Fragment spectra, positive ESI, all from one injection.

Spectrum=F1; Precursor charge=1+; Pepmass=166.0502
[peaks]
[166.050,100] C8H8NO3+ (precursor),
[161.013,6],
[151.027,6] C7H5NO3+•,
[142.968,5],
[138.055,6] C7H8NO2+ (loss of CO),
[123.044,3] C7H7O2+ (loss of HNCO),
[122.060,5] C7H8NO+ (loss of CO2),
[120.081,12],
[110.060,12] C6H8NO+ (loss of C2O2),
[95.049,11] C6H7O+ (loss of C2HNO2)
-> The ion is C8H8NO3+. (p = 0.97). Retention time: 7.6 min.

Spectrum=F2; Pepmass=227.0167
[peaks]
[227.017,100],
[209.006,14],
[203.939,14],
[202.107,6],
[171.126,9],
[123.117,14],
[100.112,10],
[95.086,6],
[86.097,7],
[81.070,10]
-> Precursor loses H2O to 209.006. Retention time: 7.6 min.

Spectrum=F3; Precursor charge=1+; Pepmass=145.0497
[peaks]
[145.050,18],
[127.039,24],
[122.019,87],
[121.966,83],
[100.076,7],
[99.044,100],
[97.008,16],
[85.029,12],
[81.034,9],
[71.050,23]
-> The ion is C6H9O4+. This scan alone may not settle the call. Some main peaks are unassigned, so the spectrum may be mixed. Retention time: 7.7 min.

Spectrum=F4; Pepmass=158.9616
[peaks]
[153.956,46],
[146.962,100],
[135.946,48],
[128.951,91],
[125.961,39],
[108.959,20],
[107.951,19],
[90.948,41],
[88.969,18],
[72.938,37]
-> Reads as inorganic or metal-containing ion. (p = 0.80). Retention time: 7.7 min.

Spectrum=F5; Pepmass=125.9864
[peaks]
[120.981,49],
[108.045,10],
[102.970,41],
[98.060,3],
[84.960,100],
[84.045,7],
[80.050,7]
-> Likely calcium adduct ion: CaC3H4NO2+. (p = 0.65). Retention time: 7.7 min.

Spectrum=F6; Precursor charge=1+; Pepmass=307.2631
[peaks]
[307.263,24] C20H35O2+ (precursor),
[261.221,12] C18H29O+ (loss of C2H6O),
[243.211,14] C18H27+ (loss of C2H8O2),
[137.133,12] C10H17+,
[123.117,35] C9H15+,
[109.101,47] C8H13+,
[107.086,13] C8H11+,
[95.086,77] C7H11+,
[93.070,13] C7H9+,
[81.070,100] C6H9+
-> Likely formula C20H34O2 ([M+H]+, ion C20H35O2+). (p = 0.97). Retention time: 7.7 min.

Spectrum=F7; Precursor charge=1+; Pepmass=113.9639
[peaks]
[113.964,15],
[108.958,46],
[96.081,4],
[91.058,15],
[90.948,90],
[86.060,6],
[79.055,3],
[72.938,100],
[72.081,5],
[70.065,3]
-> Likely iron adduct ion: FeC2H4NO+. (p = 0.97). Retention time: 7.8 min.

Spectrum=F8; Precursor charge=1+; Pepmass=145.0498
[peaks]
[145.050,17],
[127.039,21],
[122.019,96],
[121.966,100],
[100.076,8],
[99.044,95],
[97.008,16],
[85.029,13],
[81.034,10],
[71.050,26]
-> The ion is C6H9O4+. This scan alone may not settle the call. Some main peaks are unassigned, so the spectrum may be mixed. Retention time: 7.8 min.

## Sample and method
Study organism: Solanum lycopersicum
Instrument: Q Exactive
This injection: extract: methanol-water (1:1); material: soil; method: Scherzo column, positive ESI, Q Exactive
Dataset: Tomato Endophyte Positive Mode
